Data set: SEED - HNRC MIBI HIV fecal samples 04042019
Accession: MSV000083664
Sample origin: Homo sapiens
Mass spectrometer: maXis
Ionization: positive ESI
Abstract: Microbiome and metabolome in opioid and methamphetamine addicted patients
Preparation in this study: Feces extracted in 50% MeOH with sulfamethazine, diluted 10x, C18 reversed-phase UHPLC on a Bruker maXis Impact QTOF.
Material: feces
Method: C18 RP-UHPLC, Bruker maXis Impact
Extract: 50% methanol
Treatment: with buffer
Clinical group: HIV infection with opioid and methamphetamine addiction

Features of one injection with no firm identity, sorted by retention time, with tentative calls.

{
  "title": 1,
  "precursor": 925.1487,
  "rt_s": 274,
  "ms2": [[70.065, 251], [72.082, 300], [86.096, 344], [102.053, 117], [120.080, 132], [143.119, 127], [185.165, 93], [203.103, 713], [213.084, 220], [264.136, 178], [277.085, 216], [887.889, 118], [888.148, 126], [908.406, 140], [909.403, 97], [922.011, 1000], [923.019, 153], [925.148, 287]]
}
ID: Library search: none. No confident formula. Small ions: 120.080 C8H10N+, 86.096 C5H12N+, 70.065 C4H8N+.

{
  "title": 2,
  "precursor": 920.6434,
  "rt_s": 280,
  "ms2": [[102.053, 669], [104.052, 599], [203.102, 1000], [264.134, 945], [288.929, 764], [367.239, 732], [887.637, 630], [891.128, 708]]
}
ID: Tentative composition C48H86N7O10+. Another ion of the same compound would help confirm this.

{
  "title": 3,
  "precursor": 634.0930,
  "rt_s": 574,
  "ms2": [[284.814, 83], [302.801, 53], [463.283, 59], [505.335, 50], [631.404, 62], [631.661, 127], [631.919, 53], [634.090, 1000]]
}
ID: Reads as inorganic or metal-containing ion. Estimated probability 0.65.

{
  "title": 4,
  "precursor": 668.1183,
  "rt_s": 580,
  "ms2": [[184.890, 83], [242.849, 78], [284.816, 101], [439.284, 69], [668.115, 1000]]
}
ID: Reads as inorganic or metal-containing ion. Estimated probability 0.65.
